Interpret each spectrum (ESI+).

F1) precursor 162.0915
strong (>30%): 143.0733 [C10H9N+•] 144.0806 [C10H10N+ (H2O lost)]
medium (5-30%): 91.0548 [C7H7+ (C3H5NO lost)] 103.0555 115.0543 [C9H7+ (CH5NO lost)] 116.0593 117.0680 130.0648 [C9H8N+ indolylmethyl (quinolinium)] 145.0828 155.0599
weak (<5%): 127.0544 [C10H7+ (H2O + NH3 lost)] 128.0604 142.0655 146.0602
Likely Indole-3-ethanol, OCCc1c[nH]c2ccccc12 (C10H11NO, [M+H]+). Class: Indoles and derivatives. Eluted at 3.9 min.
Chance of each structure for C10H11NO [M+H]+: Indole-3-ethanol, OCCc1c[nH]c2ccccc12 (77%) | not listed (23%)

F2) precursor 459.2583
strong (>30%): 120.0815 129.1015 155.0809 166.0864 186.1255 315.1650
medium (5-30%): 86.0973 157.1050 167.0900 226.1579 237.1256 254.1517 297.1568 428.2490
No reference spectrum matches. No formula scored well. Small ions: 120.0815 C8H10N+, 86.0973 C5H12N+. Eluted at 3.9 min.

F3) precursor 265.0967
strong (>30%): 206.0835 [C14H10N2+•] 207.0898 247.0867 [C16H11N2O+ (H2O lost)] 265.0969 [C16H13N2O2+ (precursor)]
medium (5-30%): 167.0599 [C11H7N2+ (piece *c1nccc2c1[nH]c1ccccc12)] 185.0713 [C11H9N2O+ (C5H4O lost)] 219.0921 [C15H11N2+ (CH2O2 lost)] 220.0976 235.0869 [C15H11N2O+ (CH2O lost)] 248.0910
weak (<5%): 186.0758 205.0758 208.0954 209.1057
Likely Perlolyrine, OCc1ccc(-c2nccc3c2[nH]c2ccccc23)o1 (C16H12N2O2, [M+H]+). Eluted at 3.9 min.
Chance of each structure for C16H12N2O2 [M+H]+: Perlolyrine, OCc1ccc(-c2nccc3c2[nH]c2ccccc23)o1 (74%) | not listed (26%)

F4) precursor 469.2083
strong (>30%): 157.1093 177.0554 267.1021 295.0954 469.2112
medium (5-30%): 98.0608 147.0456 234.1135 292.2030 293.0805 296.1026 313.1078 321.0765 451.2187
Likely calcium adduct ion: CaC18H36N3O7Na+. Eluted at 4.0 min.

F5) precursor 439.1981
strong (>30%): 157.1082 [C6H13N4O+] 265.0852 291.0656 [C18H11O4+ (C5H16N4O lost)] 439.1967 [C23H27N4O5+ (precursor)]
medium (5-30%): 98.0596 [C5H8NO+] 114.1031 [C5H12N3+] 115.0881 237.0923 [C16H13O2+] 239.1054 [C14H13N3O+•] 247.0759 [C17H11O2+ (C6H16N4O3 lost)] 263.0702 [C17H11O3+ (C6H16N4O2 lost)] 266.0888 281.0815 [C17H13O4+ (C6H14N4O lost)] 283.0965 [C17H15O4+ (C6H12N4O lost)]
[M+H]+ of C23H26N4O5; a weak lead is NC(N)=NCCCCNC(=O)C1c2cc(C=CC(=O)O)ccc2OC1c1ccc(O)cc1 or something close to it. Eluted at 4.0 min.
Chance of each structure for C23H26N4O5 [M+H]+: NC(N)=NCCCCNC(=O)C1c2cc(C=CC(=O)O)ccc2OC1c1ccc(O)cc1 (38%) | NC(N)=NCCCCNC(=O)C=Cc1ccc2c(c1)C(C(=O)O)C(c1ccc(O)cc1)O2 (7%) | N=C(N)NCCCCNC(=O)C1C(=Cc2ccc(O)cc2)C(=O)OC1c1ccc(O)cc1 (in silico) (3%) | not listed (52%)

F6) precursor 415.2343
strong (>30%): 159.0921 [C10H11N2+] 170.0614 229.1564 [C11H21N2O3+ (C11H10N2O lost)]
medium (5-30%): 130.0652 [C9H8N+] 132.0806 [C9H10N+] 160.0953 171.0669 183.1507 230.1602 239.1377 284.1460
weak (<5%): 70.0652 [C4H8N+] 125.0723 131.0688
Ion formula C22H31N4O4+; adduct and structure open. Eluted at 4.1 min.

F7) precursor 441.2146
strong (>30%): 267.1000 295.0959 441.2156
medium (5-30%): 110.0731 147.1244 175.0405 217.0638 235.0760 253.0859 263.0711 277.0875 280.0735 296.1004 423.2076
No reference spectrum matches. No formula scored well. Small ions: 147.1244 C5H15N4O+. Eluted at 4.2 min.

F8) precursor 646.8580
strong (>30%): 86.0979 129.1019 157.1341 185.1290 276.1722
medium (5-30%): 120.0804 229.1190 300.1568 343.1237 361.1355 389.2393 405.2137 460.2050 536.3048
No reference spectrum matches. No formula scored well. Small ions: 157.1341 C8H17N2O+, 120.0804 C8H10N+. Eluted at 4.3 min.

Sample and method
Source given for the study: food fermentation metagenome
Mass spectrometer: maXis
Preparation in this study: Standard ethanol extraction; C18 reversed-phase UHPLC, Bruker maXis Impact QTOF, positive polarity LC-MS/MS.
Food category: Yeast
Material: European Ale Yeast
Method: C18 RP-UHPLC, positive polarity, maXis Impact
Extract: ethanol
Dataset: GFOP - Food - Plate18 fermentedLQ
Repository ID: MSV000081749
